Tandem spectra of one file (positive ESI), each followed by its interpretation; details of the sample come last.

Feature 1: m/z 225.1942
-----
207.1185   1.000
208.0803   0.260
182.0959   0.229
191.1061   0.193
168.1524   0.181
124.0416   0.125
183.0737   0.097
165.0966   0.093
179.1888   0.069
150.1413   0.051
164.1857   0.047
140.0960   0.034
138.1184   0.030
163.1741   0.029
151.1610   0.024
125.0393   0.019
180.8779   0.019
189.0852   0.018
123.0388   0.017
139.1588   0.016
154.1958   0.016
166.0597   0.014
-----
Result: Ion formula C13H25N2O+; adduct and structure open. A better scan would help confirm this. Some main peaks are unassigned, so the spectrum may be mixed. RT = 4496 s

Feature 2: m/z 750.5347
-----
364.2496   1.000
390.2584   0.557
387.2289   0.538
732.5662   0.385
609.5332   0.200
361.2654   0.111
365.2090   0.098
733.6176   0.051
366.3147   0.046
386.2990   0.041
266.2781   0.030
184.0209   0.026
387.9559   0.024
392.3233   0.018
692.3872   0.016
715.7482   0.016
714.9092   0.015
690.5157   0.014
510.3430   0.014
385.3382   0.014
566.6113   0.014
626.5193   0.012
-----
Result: Ion formula C43H77NO7P+; adduct and structure open. Class: Glycerophospholipids. A better scan would help confirm this. RT = 4522 s.
Annotated peaks: m/z 365.2090 C24H29O3+ | m/z 366.3147 C26H40N+ | m/z 387.2289 C27H31O2+ | m/z 609.5332 C38H74O3P+

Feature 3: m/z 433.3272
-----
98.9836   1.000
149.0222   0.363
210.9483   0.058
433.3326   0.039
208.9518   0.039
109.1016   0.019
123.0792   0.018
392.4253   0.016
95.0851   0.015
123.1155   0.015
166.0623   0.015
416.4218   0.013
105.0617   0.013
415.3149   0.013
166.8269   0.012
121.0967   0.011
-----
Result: Ion formula probably C27H45O4+. Some main peaks are unassigned, so the spectrum may be mixed. RT = 4497 s

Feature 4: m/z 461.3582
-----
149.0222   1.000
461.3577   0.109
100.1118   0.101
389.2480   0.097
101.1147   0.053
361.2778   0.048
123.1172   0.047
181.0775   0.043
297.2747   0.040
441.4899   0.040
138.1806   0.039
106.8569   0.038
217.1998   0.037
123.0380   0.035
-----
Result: Likely formula C29H48O4 ([M+H]+, ion C29H49O4+). Class: Benzene and substituted derivatives. A better scan would help confirm this. RT = 4547 s.
Annotated peaks: m/z 149.0222 C8H5O3+ | m/z 461.3577 precursor
Candidates for C29H48O4 [M+H]+, with the chance of each: 1-O-decyl 2-O-undecyl benzene-1,2-dicarboxylate, CCCCCCCCCCCOC(=O)c1ccccc1C(=O)OCCCCCCCCCC: 0.13 | 2-henicosoxycarbonylbenzoic acid, CCCCCCCCCCCCCCCCCCCCCOC(=O)c1ccccc1C(=O)O: 0.08 | other: 0.79

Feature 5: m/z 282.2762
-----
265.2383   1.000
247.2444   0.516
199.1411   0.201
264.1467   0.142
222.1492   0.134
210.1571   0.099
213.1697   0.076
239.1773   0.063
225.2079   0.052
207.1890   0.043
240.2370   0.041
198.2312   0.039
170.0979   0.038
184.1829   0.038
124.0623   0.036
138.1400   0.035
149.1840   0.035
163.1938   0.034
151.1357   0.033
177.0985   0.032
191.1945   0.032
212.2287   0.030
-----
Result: Ion formula probably C18H36NO+. RT = 4589 s

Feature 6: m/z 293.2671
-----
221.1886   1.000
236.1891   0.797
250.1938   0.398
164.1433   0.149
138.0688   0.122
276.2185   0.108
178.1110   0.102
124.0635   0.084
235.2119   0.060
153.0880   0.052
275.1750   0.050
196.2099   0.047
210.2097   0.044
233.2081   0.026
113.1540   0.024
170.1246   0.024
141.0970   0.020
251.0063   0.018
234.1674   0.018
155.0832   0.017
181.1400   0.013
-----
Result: Ion formula C17H33N4+; adduct and structure open. A better scan would help confirm this. Some main peaks are unassigned, so the spectrum may be mixed. RT = 4526 s

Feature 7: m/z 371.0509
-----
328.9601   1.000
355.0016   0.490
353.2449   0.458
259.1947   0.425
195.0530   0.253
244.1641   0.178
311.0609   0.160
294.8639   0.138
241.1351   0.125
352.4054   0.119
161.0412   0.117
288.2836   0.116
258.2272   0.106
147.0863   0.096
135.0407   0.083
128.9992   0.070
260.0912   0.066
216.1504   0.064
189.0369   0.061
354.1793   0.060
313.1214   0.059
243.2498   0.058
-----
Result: Likely metal adduct ion. A better scan would help confirm this. RT = 4514 s

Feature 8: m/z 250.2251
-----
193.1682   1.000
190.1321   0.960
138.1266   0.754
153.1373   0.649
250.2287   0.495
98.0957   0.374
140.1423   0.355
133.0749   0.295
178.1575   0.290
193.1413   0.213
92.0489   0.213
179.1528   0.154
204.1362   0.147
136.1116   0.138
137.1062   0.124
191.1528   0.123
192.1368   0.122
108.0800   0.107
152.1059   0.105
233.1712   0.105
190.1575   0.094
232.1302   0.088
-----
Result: Precursor loses C3H9N to 191.1528. By mass alone: 153.1373 C9H17N2+, 140.1423 C9H18N+, 138.1266 C9H16N+, 137.1062 C8H13N2+, 108.0800 C7H10N+, 98.0957 C6H12N+. No confident formula. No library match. RT = 4587 s

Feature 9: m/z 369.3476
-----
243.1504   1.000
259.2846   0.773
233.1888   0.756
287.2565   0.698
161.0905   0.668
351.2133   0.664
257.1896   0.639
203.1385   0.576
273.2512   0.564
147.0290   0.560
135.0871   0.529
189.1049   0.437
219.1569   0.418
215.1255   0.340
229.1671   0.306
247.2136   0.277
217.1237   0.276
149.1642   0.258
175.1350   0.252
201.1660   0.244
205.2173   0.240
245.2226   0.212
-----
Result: Ion formula C27H45+; adduct and structure open. A better scan would help confirm this. Some main peaks are unassigned, so the spectrum may be mixed. RT = 4539 s

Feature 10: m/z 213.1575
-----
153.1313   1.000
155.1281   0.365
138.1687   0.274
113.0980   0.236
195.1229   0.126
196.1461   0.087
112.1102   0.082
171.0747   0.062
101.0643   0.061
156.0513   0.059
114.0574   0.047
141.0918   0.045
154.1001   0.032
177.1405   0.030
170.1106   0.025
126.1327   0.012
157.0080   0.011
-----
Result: Ion formula C11H21N2O2+; adduct and structure open. A better scan would help confirm this. Some main peaks are unassigned, so the spectrum may be mixed. RT = 4574 s

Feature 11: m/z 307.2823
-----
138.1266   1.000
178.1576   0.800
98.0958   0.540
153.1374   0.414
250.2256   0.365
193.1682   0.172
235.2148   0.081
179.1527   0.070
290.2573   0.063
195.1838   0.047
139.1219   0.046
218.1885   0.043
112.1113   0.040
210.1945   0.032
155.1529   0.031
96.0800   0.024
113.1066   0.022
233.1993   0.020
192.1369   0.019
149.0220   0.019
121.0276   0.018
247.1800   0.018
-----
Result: Tentatively CCC1CC(=NN=C2CC(C)(C)NC(C)(C)C2)CC(C)(C)N1 or a related isomer (C18H34N4, [M+H]+). RT = 4543 s.
Annotated peaks: m/z 98.0958 C6H12N+ | m/z 112.1113 C7H14N+ | m/z 138.1266 C9H16N+ | m/z 139.1219 C8H15N2+ | m/z 153.1374 C9H17N2+ | m/z 178.1576 C12H20N+ | m/z 179.1527 C11H19N2+ | m/z 193.1682 C12H21N2+ | m/z 195.1838 C12H23N2+ | m/z 218.1885 C15H24N+ (loss of C3H11N3) | m/z 235.2148 C15H27N2+ (loss of C3H8N2) | m/z 250.2256 C15H28N3+ (loss of C3H7N) | m/z 290.2573 C18H32N3+ (loss of NH3)
Candidates for C18H34N4 [M+H]+, with the chance of each: CC1(C)CC(=NN=C2CC(C)(C)NC(C)(C)C2)CC(C)(C)N1: 0.22 | CCC1CC(=NN=C2CC(C)(C)NC(C)(C)C2)CC(C)(C)N1: 0.09 | other: 0.69

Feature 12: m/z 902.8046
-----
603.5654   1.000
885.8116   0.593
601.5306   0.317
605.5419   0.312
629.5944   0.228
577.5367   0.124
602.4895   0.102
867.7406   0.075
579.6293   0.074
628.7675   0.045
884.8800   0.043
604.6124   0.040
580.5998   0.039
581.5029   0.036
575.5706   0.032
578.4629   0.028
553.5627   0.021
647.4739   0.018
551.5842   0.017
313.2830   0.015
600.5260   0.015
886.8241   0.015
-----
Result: Ion formula probably C57H108NO6+. Class: Glycerolipids. A better scan would help confirm this. RT = 4552 s.
Annotated peaks: m/z 603.5654 C40H75O3+ | m/z 885.8116 C57H107NO5+•

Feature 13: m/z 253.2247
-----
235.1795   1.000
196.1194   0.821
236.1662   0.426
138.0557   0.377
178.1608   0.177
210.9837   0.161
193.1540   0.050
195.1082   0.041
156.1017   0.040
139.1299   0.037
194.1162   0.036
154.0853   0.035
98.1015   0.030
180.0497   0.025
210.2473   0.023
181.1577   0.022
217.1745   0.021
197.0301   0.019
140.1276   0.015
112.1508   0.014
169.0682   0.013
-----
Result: Ion formula C15H29N2O+; adduct and structure open. A better scan would help confirm this. Some main peaks are unassigned, so the spectrum may be mixed. RT = 4553 s

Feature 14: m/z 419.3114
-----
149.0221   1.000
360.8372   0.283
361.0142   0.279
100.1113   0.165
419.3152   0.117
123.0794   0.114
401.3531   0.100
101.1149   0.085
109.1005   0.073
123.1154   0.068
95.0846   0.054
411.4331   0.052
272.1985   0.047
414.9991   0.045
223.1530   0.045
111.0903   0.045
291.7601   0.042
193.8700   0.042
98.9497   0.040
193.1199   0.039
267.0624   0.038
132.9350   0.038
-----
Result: By mass alone: 123.1154 C9H15+, 109.1005 C8H13+, 100.1113 C6H14N+, 95.0846 C7H11+. No confident formula. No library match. RT = 4549 s

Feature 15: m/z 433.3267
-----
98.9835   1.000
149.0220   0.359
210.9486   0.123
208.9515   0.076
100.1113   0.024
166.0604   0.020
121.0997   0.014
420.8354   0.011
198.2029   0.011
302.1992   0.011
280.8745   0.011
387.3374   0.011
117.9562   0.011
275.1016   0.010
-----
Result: Ion formula probably C27H45O4+. Some main peaks are unassigned, so the spectrum may be mixed. RT = 4568 s

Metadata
Source: Mus musculus
Strain: C57BL/6J
Method: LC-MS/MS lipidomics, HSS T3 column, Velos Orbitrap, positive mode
Material: lung
Title: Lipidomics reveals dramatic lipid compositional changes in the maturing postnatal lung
